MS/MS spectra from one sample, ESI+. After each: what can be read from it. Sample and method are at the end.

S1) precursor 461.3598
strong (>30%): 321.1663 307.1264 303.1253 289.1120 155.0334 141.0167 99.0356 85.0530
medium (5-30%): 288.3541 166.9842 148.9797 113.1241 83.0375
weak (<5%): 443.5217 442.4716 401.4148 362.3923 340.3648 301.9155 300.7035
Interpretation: Composition C29H49O4+; not identified further. This scan alone may not settle the call. Some main peaks are unassigned, so the spectrum may be mixed. Elutes at 48.3 min.

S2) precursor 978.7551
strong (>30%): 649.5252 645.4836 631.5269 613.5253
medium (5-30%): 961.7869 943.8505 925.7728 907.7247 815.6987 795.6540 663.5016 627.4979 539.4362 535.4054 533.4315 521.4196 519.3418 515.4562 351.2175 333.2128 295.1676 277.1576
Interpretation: Ion formula probably C57H104NO11+. This scan alone may not settle the call. (p = 0.75). Elutes at 49.3 min.
Peaks:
- 795.6540 C44H91O11+
- 663.5016 C36H71O10+
- 649.5252 C36H73O9+
- 631.5269 C40H71O5+
- 627.4979 C40H67O5+
- 351.2175 C20H31O5+
- 295.1676 C20H23O2+
- 277.1576 C20H21O+

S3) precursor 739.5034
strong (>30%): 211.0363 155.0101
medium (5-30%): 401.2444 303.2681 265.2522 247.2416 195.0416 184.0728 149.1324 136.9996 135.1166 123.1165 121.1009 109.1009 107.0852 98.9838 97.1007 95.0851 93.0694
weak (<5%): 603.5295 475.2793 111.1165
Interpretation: Low-mass fragments fit 149.1324 C11H17+, 135.1166 C10H15+, 123.1165 C9H15+, 121.1009 C9H13+, 109.1009 C8H13+, 107.0852 C8H11+, 97.1007 C7H13+, 95.0851 C7H11+, 93.0694 C7H9+. Ranked ion formulas (unconfirmed): C45H72O6P+, score 0.22. Elutes at 48.9 min.

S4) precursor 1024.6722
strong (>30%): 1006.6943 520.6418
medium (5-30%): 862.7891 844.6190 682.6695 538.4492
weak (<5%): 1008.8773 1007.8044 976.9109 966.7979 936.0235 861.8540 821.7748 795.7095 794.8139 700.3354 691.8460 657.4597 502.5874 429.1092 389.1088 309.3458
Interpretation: Ion formula probably C52H98NO18+. This scan alone may not settle the call. Some main peaks are unassigned, so the spectrum may be mixed. Elutes at 49.2 min.

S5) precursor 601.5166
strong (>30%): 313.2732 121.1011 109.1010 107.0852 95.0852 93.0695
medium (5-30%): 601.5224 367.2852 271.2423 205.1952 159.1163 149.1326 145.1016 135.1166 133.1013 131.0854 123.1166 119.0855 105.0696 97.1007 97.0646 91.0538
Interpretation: Ion formula probably C39H69O4+. Elutes at 48.8 min.
Peaks:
- 601.5224 C39H69O4+ (precursor)
- 367.2852 C22H39O4+
- 313.2732 C19H37O3+
- 271.2423 C20H31+
- 205.1952 C15H25+
- 159.1163 C12H15+
- 149.1326 C11H17+
- 145.1016 C11H13+
- 135.1166 C10H15+
- 133.1013 C10H13+
- 131.0854 C10H11+
- 123.1166 C9H15+
- 121.1011 C9H13+
- 119.0855 C9H11+
- 109.1010 C8H13+
- 107.0852 C8H11+
- 105.0696 C8H9+
- 97.1007 C7H13+
- 97.0646 C6H9O+
- 95.0852 C7H11+
- 93.0695 C7H9+
- 91.0538 C7H7+

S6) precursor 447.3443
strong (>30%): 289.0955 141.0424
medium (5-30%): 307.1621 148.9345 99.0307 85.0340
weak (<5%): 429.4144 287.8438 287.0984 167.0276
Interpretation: Ion formula probably C28H47O4+. This scan alone may not settle the call. Some main peaks are unassigned, so the spectrum may be mixed. Elutes at 48.9 min.

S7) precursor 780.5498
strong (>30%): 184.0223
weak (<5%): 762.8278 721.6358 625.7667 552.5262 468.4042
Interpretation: Ion formula probably C44H79NO8P+. This scan alone may not settle the call. Elutes at 48.6 min.

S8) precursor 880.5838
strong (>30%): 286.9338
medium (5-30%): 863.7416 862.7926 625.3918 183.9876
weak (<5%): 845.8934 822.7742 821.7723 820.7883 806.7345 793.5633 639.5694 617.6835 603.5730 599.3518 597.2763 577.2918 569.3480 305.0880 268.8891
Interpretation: Ion formula probably C45H87NO13P+. This ion alone may not settle the call. Elutes at 49.3 min.

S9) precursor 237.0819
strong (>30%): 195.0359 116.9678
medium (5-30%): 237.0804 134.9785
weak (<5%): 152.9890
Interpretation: Reads as calcium adduct ion (CaC8H21O3S+). (p = 0.93). Elutes at 48.5 min.

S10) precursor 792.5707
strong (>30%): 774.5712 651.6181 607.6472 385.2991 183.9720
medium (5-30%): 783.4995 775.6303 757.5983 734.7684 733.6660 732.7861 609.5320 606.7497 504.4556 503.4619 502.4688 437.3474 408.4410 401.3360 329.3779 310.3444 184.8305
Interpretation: Ion formula probably C42H83NO10P+. Elutes at 49.0 min.

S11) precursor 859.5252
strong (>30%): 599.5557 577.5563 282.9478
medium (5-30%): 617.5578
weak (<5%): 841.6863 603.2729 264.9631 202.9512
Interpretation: Tentatively the lipid PI 34:1 (C43H81O13P, [M+Na]+). This scan alone may not settle the call. (p = 0.67). Elutes at 48.7 min.
Peaks:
- 577.5563 C38H73O3+
- 282.9478 C6H4O11P+

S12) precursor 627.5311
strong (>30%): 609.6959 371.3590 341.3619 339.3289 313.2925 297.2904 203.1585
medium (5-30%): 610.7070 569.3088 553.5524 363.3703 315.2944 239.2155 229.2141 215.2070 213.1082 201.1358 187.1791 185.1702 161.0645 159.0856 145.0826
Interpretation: Composition C41H71O4+; not identified further. This scan alone may not settle the call. Some main peaks are unassigned, so the spectrum may be mixed. Elutes at 49.1 min.

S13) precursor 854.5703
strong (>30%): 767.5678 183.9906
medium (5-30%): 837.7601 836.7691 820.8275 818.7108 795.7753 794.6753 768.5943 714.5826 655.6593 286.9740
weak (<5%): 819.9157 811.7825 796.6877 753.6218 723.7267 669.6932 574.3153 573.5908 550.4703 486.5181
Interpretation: Ion formula probably C43H85NO13P+. This scan alone may not settle the call. Elutes at 48.6 min.

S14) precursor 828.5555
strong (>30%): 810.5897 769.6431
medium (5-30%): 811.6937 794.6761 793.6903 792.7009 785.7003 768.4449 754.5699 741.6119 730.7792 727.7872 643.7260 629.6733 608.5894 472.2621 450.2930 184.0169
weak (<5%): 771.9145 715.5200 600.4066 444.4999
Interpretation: Ion formula probably C41H83NO13P+. This ion alone may not settle the call. Some main peaks are unassigned, so the spectrum may be mixed. Elutes at 48.3 min.

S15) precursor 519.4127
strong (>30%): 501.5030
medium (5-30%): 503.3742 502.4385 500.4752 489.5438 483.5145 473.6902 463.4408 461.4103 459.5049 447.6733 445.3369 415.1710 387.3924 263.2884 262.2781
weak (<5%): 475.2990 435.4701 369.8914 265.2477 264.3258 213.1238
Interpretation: Ion formula probably C31H55N2O4+. This scan alone may not settle the call. Elutes at 48.5 min.

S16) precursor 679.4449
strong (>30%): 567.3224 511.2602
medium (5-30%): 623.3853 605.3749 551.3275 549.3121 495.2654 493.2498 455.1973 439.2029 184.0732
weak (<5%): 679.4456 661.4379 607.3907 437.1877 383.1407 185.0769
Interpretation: Ion formula probably C42H64O5P+. (p = 0.53). Elutes at 48.8 min.
Peaks:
- 679.4456 C42H64O5P+ (precursor)
- 661.4379 C42H62O4P+
- 623.3853 C38H56O5P+
- 605.3749 C38H54O4P+
- 567.3224 C34H48O5P+
- 551.3275 C34H48O4P+
- 549.3121 C34H46O4P+
- 511.2602 C30H40O5P+
- 495.2654 C30H40O4P+
- 493.2498 C30H38O4P+
- 455.1973 C26H32O5P+
- 439.2029 C26H32O4P+
Chance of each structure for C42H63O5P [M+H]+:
- 0.14 CC(C)(C)c1ccc(OP(=O)(Oc2ccc(C(C)(C)C)cc2C(C)(C)C)Oc2ccc(C(C)(C)CO)cc2C(C)(C)C)c(C(C)(C)C)c1 (in silico)
- 0.86 other

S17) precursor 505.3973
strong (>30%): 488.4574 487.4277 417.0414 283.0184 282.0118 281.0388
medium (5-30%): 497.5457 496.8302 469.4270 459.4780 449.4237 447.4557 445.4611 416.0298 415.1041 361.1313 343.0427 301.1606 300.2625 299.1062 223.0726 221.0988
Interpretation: Likely siloxane background ion. This scan alone may not settle the call. (p = 0.93). Elutes at 49.2 min.

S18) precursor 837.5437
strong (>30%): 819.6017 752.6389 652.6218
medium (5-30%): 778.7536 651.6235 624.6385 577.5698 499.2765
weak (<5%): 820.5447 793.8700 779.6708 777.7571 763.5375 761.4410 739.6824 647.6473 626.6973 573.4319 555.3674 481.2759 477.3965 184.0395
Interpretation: Ion formula probably C43H82O13P+. This ion alone may not settle the call. Some main peaks are unassigned, so the spectrum may be mixed. Elutes at 48.7 min.

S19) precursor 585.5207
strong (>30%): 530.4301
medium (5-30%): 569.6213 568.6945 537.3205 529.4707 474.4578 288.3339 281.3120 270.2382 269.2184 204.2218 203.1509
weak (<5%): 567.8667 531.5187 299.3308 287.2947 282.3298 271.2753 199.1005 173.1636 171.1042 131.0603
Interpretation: Ion formula probably C39H69O3+. This ion alone may not settle the call. Some main peaks are unassigned, so the spectrum may be mixed. Elutes at 48.3 min.

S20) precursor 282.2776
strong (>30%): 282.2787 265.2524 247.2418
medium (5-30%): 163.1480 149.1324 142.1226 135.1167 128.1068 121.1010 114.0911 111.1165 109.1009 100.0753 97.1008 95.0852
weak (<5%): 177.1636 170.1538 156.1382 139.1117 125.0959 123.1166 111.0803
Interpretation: Tentatively the lipid FA 18:1 amide (C18H35NO, [M+H]+). (p = 0.61). Elutes at 49.2 min.
Peaks:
- 282.2787 C18H36NO+ (precursor)
- 265.2524 C18H33O+
- 247.2418 C18H31+
- 170.1538 C10H20NO+
- 156.1382 C9H18NO+
- 149.1324 C11H17+
- 142.1226 C8H16NO+
- 139.1117 C9H15O+
- 135.1167 C10H15+
- 128.1068 C7H14NO+
- 125.0959 C8H13O+
- 123.1166 C9H15+
- 121.1010 C9H13+
- 114.0911 C6H12NO+
- 111.1165 C8H15+
- 111.0803 C7H11O+
- 109.1009 C8H13+
- 100.0753 C5H10NO+
- 97.1008 C7H13+
- 95.0852 C7H11+

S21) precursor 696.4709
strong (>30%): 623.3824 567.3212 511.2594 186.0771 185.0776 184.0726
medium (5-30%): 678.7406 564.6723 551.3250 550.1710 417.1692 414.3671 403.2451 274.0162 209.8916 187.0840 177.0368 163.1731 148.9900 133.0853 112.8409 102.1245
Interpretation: Ion formula probably C42H67NO5P+. This scan alone may not settle the call. (p = 0.68). Elutes at 48.9 min.
Peaks:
- 623.3824 C38H56O5P+
- 567.3212 C34H48O5P+
- 511.2594 C30H40O5P+
- 417.1692 C22H28NO5P+•
- 184.0726 C5H15NO4P+

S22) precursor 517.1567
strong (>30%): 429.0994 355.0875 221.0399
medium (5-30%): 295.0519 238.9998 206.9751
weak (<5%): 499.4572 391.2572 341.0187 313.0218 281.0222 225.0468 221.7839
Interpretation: Likely siloxane background ion. This scan alone may not settle the call. (p = 0.93). Elutes at 49.0 min.

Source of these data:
Species: Homo sapiens
MS platform: LTQ Orbitrap Velos
Material: Calu-3 2B4 cells
Time: 18 hours
Treatment: mock infection
Method: lipidomics, positive mode
Dataset: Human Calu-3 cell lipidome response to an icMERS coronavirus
